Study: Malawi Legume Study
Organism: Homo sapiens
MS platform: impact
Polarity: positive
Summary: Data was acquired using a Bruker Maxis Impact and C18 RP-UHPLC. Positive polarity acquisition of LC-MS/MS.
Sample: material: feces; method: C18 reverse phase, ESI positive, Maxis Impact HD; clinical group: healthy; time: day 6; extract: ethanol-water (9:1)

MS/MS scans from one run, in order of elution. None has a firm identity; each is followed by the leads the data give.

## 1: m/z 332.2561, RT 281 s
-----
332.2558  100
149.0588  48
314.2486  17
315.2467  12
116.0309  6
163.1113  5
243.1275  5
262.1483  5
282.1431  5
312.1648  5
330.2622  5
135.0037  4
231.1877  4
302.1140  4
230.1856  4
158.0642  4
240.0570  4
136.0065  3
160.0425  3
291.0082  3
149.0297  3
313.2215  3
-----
Ion formula probably C21H34NO2+. A better scan would help confirm this. Confidence 0.79.
Peak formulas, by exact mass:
  332.2558 C21H34NO2+ precursor
  314.2486 C21H32NO+ (H2O lost)
  163.1113 C11H15O+ (C10H19NO lost)
  149.0588 C9H9O2+ (C12H25N lost)

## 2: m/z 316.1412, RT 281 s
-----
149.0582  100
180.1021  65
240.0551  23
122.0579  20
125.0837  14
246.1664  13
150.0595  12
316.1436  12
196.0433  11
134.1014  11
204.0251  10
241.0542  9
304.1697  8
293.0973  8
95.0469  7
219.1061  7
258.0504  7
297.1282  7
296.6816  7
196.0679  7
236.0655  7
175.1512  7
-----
Ion formula probably C15H18N5O3+. Confidence 0.55.
Peak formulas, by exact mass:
  316.1436 C15H18N5O3+ precursor
  180.1021 C10H14NO2+ (C5H4N4O lost)

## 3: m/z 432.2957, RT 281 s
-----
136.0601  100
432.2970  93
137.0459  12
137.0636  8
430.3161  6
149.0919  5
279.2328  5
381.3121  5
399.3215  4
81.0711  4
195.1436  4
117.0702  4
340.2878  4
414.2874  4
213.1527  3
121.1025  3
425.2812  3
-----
Ion C23H38N5O3+, likely [M+H]+ of C23H37N5O3; structure open. A better scan would help confirm this. Confidence 0.70.
Peak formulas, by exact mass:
  432.2970 C23H38N5O3+ precursor
  279.2328 C18H31O2+ (C5H7N5O lost)
  149.0919 C5H13N2O3+
  137.0459 C5H5N4O+
Chance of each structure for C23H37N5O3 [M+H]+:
  O=C(O)CCCCCCCCCCCCCCCCC(=O)Nc1ncnc2nc[nH]c12 (in silico) (0.10)
  10-(6-aminopurin-9-yl)-8-oxooctadecanoic acid, CCCCCCCCC(CC(=O)CCCCCCC(=O)O)n1cnc2c(N)ncnc21 (0.04)
  not listed (0.86)
